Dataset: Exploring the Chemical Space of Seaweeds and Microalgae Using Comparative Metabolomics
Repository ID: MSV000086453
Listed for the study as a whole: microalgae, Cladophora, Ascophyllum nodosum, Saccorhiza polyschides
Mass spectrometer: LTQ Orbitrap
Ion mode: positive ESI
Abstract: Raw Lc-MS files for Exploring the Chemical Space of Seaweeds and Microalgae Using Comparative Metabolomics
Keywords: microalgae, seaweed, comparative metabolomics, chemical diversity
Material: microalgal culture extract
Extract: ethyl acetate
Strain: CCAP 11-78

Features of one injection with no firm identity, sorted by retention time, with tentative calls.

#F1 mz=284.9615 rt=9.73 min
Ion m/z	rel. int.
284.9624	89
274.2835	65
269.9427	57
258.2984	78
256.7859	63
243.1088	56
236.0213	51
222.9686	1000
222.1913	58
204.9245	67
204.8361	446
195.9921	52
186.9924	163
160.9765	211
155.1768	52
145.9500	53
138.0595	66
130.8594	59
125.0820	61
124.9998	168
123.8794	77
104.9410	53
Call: [M+H]+ of C6H12Cl3O4P, probably Tris(2-chloroethyl) phosphate, O=P(OCCCl)(OCCCl)OCCCl. Likely class: Organic phosphoric acids and derivatives. A better scan would help confirm this.
Candidates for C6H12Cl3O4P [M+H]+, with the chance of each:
- Tris(2-chloroethyl) phosphate, O=P(OCCCl)(OCCCl)OCCCl, p=0.87
- not listed, p=0.13

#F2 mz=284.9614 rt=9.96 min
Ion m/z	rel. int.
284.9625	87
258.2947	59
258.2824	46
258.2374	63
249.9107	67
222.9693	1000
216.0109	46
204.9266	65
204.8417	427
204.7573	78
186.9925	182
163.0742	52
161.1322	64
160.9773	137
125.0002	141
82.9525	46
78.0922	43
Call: The ion is C6H13Cl3O4P+. A better scan would help confirm this.

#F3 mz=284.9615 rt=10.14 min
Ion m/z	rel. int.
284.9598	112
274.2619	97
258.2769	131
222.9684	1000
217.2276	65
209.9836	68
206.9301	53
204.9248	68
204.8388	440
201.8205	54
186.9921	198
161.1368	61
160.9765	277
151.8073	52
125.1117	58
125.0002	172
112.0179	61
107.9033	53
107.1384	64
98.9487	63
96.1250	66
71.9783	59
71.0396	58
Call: [M+H]+ of C6H12Cl3O4P, probably Tris(2-chloroethyl) phosphate, O=P(OCCCl)(OCCCl)OCCCl. Likely class: Organic phosphoric acids and derivatives. A better scan would help confirm this.
Candidates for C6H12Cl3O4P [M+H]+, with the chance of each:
- Tris(2-chloroethyl) phosphate, O=P(OCCCl)(OCCCl)OCCCl, p=0.89
- not listed, p=0.11

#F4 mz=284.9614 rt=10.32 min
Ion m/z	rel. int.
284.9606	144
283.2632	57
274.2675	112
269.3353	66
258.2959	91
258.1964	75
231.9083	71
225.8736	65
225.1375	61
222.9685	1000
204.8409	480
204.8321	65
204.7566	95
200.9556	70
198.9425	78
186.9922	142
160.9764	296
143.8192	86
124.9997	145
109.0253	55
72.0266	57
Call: [M+H]+ of C6H12Cl3O4P, probably Tris(2-chloroethyl) phosphate, O=P(OCCCl)(OCCCl)OCCCl. Likely class: Organic phosphoric acids and derivatives. A better scan would help confirm this.
Candidates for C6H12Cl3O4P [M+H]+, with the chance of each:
- Tris(2-chloroethyl) phosphate, O=P(OCCCl)(OCCCl)OCCCl, p=0.89
- not listed, p=0.11

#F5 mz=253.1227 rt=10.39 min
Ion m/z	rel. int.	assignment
253.1209	104	C17H17O2+ (precursor)
230.0080	69
223.0672	57
207.0353	52
204.8332	373
187.9510	57
162.1279	49
154.9892	51
139.8246	52
125.8628	60
119.9554	52
111.8499	43
108.1382	48
105.0335	1000	C7H5O+
Call: Best ion formula, uncertain: C17H17O2+. A better scan would help confirm this.

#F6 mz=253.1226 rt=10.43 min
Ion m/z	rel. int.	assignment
253.1221	175	C17H17O2+ (precursor)
251.3022	32
249.9006	40
208.2222	34
204.8317	279
190.9583	45
180.1350	33
179.1172	37
154.1036	39
140.1411	35
131.9478	37
125.8571	38
123.0805	31
105.0335	1000	C7H5O+
70.8814	33
Call: Best ion formula, uncertain: C17H17O2+. A better scan would help confirm this.

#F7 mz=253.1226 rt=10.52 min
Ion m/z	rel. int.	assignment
253.1221	178	C17H17O2+ (precursor)
249.9086	48
230.0193	52
215.2689	43
204.8409	379
204.7569	89
180.0212	50
142.1500	49
140.0809	51
118.1269	47
105.0704	42	C8H9+
105.0336	1000	C7H5O+
84.9160	47
72.8904	45
68.9817	52
Call: Best ion formula, uncertain: C17H17O2+. A better scan would help confirm this.

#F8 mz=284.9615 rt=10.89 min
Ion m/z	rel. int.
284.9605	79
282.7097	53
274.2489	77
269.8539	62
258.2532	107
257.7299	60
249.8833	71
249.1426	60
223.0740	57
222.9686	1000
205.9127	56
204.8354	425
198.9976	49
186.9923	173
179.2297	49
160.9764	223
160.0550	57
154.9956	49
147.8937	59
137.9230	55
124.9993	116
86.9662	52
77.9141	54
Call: [M+H]+ of C6H12Cl3O4P, probably Tris(2-chloroethyl) phosphate, O=P(OCCCl)(OCCCl)OCCCl. Likely class: Organic phosphoric acids and derivatives. A better scan would help confirm this.
Candidates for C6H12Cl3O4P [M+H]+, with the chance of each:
- Tris(2-chloroethyl) phosphate, O=P(OCCCl)(OCCCl)OCCCl, p=0.85
- not listed, p=0.15

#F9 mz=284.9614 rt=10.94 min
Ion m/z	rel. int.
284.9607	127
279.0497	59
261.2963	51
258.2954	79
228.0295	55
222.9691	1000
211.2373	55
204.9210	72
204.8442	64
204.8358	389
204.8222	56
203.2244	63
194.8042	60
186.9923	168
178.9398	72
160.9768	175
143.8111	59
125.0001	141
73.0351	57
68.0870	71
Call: The ion is C6H13Cl3O4P+. A better scan would help confirm this.

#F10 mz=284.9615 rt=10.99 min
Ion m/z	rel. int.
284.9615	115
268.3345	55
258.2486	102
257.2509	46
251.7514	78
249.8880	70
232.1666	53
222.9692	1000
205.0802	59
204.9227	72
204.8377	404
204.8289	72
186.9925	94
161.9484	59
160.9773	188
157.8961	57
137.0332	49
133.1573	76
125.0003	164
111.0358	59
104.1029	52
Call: The ion is C6H13Cl3O4P+. A better scan would help confirm this.

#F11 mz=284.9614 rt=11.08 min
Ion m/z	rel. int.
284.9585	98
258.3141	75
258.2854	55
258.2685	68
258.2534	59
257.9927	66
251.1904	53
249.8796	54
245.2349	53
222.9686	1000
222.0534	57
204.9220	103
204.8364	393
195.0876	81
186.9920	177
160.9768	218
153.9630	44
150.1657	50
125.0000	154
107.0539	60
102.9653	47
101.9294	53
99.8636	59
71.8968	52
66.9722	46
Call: [M+H]+ of C6H12Cl3O4P, probably Tris(2-chloroethyl) phosphate, O=P(OCCCl)(OCCCl)OCCCl. A better scan would help confirm this.
Candidates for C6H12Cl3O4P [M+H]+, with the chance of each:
- Tris(2-chloroethyl) phosphate, O=P(OCCCl)(OCCCl)OCCCl, p=0.85
- not listed, p=0.15

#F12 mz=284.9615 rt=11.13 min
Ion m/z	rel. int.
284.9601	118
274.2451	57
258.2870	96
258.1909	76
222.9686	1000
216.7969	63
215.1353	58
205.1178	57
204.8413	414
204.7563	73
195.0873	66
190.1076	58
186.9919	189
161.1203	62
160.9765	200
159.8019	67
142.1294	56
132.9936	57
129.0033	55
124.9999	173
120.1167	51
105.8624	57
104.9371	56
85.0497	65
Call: Tentatively Tris(2-chloroethyl) phosphate, O=P(OCCCl)(OCCCl)OCCCl (C6H12Cl3O4P, [M+H]+). A better scan would help confirm this.
Candidates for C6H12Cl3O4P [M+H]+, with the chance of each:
- Tris(2-chloroethyl) phosphate, O=P(OCCCl)(OCCCl)OCCCl, p=0.54
- not listed, p=0.46

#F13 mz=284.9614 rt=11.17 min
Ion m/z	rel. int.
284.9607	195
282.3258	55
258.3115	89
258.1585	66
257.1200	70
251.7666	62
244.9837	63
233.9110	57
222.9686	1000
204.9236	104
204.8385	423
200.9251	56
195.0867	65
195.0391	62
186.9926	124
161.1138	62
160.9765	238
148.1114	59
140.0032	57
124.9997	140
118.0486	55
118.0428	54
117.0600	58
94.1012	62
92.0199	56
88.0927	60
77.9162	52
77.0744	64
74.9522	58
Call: Tentatively Tris(2-chloroethyl) phosphate, O=P(OCCCl)(OCCCl)OCCCl (C6H12Cl3O4P, [M+H]+). A better scan would help confirm this.
Candidates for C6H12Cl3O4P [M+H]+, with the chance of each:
- Tris(2-chloroethyl) phosphate, O=P(OCCCl)(OCCCl)OCCCl, p=0.54
- not listed, p=0.46

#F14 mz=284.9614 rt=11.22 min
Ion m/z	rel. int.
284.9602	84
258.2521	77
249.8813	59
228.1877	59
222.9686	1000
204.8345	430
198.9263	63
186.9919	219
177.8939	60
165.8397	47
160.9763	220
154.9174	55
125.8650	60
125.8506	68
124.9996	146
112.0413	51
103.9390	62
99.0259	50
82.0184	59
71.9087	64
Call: [M+H]+ of C6H12Cl3O4P, probably Tris(2-chloroethyl) phosphate, O=P(OCCCl)(OCCCl)OCCCl. Likely class: Organic phosphoric acids and derivatives. A better scan would help confirm this.
Candidates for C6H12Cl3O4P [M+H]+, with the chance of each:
- Tris(2-chloroethyl) phosphate, O=P(OCCCl)(OCCCl)OCCCl, p=0.85
- not listed, p=0.15

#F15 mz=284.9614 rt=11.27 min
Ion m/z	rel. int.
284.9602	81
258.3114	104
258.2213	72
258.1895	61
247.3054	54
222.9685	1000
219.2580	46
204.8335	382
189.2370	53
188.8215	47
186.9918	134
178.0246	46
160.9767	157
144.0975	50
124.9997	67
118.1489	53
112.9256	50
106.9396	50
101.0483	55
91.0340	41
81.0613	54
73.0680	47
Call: [M+H]+ of C6H12Cl3O4P, probably Tris(2-chloroethyl) phosphate, O=P(OCCCl)(OCCCl)OCCCl. Likely class: Organic phosphoric acids and derivatives. A better scan would help confirm this.
Candidates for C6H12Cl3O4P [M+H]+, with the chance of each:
- Tris(2-chloroethyl) phosphate, O=P(OCCCl)(OCCCl)OCCCl, p=0.85
- not listed, p=0.15
